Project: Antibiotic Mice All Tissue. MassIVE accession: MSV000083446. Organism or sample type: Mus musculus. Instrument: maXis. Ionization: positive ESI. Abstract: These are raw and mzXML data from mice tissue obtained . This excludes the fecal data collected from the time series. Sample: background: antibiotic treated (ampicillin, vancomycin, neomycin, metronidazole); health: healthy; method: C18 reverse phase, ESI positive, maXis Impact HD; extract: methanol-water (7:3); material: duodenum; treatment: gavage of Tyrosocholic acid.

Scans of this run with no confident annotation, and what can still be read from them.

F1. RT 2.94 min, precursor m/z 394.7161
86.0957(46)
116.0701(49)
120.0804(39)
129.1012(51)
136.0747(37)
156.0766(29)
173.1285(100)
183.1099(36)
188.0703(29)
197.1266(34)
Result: Small ions: 120.0804 C8H10N+, 116.0701 C5H10NO2+, 86.0957 C5H12N+.

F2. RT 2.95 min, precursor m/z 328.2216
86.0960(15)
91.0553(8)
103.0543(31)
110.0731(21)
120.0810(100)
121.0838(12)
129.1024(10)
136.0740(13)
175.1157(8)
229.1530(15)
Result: Tentatively Ile-Pro-Val, CCC(C)C(N)C(=O)N1CCCC1C(=O)NC(C(=O)O)C(C)C or a related isomer (C16H29N3O4, [M+H]+). This scan alone may not settle the call.
Chance of each structure for C16H29N3O4 [M+H]+: Leu-Pro-Val, CC(C)CC(N)C(=O)N1CCCC1C(=O)NC(C(=O)O)C(C)C, p=22% | Ile-Pro-Val, CCC(C)C(N)C(=O)N1CCCC1C(=O)NC(C(=O)O)C(C)C, p=18% | other, p=60%

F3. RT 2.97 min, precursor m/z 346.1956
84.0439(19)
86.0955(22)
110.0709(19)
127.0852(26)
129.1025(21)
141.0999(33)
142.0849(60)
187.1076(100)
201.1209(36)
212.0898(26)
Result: Peaks explained: 212.0898 C10H14NO4+, 187.1076 C8H15N2O3+, 142.0849 C7H12NO2+, 127.0852 C6H11N2O+. Tentatively Asp-Leu-Val, CC(C)CC(NC(=O)C(N)CC(=O)O)C(=O)NC(C(=O)O)C(C)C or a related isomer (C15H27N3O6, [M+H]+).
Chance of each structure for C15H27N3O6 [M+H]+: Leu-Asp-Val, CC(C)CC(N)C(=O)NC(CC(=O)O)C(=O)NC(C(=O)O)C(C)C, p=5% | CC(C)CC(NC(=O)C(N)CC(=O)NC(C(=O)O)C(C)C)C(=O)O (in silico), p=5% | Asp-Leu-Val, CC(C)CC(NC(=O)C(N)CC(=O)O)C(=O)NC(C(=O)O)C(C)C, p=5% | Asp-Ile-Val, CCC(C)C(NC(=O)C(N)CC(=O)O)C(=O)NC(C(=O)O)C(C)C, p=4% | CCC(C)C(NC(=O)C(N)CC(=O)NC(C(=O)O)C(C)C)C(=O)O (in silico), p=3% | other, p=78%

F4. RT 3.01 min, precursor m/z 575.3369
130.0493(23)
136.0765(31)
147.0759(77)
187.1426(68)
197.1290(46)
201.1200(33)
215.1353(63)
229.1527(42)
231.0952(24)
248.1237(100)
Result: Assigned ions: 248.1237 C9H18N3O5+, 229.1527 C11H21N2O3+, 197.1290 C10H17N2O2+, 187.1426 C9H19N2O2+, 147.0759 C5H11N2O3+, 130.0493 C5H8NO3+. Likely formula C25H46N6O9 ([M+H]+, ion C25H47N6O9+).

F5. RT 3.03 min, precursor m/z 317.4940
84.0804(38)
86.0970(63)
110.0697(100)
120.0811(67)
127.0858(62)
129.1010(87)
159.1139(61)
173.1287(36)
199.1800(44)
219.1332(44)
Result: Small ions: 86.0970 C5H12N+, 84.0804 C5H10N+.

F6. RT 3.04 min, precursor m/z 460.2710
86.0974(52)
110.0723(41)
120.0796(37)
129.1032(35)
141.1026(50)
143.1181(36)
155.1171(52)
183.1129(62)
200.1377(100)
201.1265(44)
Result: Small ions: 143.1181 C7H15N2O+, 141.1026 C7H13N2O+.

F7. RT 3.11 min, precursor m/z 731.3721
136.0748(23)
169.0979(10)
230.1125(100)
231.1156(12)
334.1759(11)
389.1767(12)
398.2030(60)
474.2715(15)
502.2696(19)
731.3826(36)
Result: Main product ions: 502.2696 C30H36N3O4+, 136.0748 C8H10NO+. Best ion formula, uncertain: C34H51N8O10+.

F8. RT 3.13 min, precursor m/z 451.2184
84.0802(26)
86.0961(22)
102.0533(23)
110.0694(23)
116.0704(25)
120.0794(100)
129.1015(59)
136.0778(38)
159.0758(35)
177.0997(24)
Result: Fragment formulas: 159.0758 C6H11N2O3+, 120.0794 C8H10N+, 116.0704 C5H10NO2+, 84.0802 C5H10N+. Likely formula C21H30N4O7 ([M+H]+, ion C21H31N4O7+).

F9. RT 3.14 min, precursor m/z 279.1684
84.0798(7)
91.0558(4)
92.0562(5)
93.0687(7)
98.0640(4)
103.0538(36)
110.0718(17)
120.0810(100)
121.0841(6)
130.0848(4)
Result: Peaks explained: 120.0810 C8H10N+, 103.0538 C8H7+, 84.0798 C5H10N+. Tentatively 2-[[(2S)-2-amino-3-phenylpropanoyl]amino]hexanoic acid, CCCCC(NC(=O)C(N)Cc1ccccc1)C(=O)O or a related isomer (C15H22N2O3, [M+H]+).

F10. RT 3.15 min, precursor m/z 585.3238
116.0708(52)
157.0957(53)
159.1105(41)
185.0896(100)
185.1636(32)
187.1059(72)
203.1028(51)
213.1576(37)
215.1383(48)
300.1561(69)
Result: Small ions: 116.0708 C5H10NO2+.

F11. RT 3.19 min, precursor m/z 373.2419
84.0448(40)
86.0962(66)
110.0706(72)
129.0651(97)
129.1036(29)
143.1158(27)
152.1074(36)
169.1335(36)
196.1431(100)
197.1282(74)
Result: Likely formula C17H32N4O5 ([M+H]+, ion C17H33N4O5+). This scan alone may not settle the call.

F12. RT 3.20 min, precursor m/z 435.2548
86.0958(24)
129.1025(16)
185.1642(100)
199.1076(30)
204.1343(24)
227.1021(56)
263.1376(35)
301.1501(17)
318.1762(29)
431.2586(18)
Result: Small ions: 86.0958 C5H12N+.

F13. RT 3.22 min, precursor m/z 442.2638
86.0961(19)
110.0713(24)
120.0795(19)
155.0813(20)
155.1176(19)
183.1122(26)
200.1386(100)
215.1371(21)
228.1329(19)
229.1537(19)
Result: Small ions: 86.0961 C5H12N+.

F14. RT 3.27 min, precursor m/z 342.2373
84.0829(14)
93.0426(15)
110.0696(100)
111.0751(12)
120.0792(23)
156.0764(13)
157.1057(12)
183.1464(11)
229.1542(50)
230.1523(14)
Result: Ranked ion formulas (unconfirmed): C17H32N3O4+ 0.17.

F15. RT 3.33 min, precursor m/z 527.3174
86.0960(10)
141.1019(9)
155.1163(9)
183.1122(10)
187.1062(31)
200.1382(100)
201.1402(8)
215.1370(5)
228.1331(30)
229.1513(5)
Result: Fragment formulas: 228.1331 C10H18N3O3+, 200.1382 C9H18N3O2+, 187.1062 C8H15N2O3+, 183.1122 C9H15N2O2+, 155.1163 C8H15N2O+, 86.0960 C5H12N+. Best ion formula, uncertain: C24H43N6O7+.
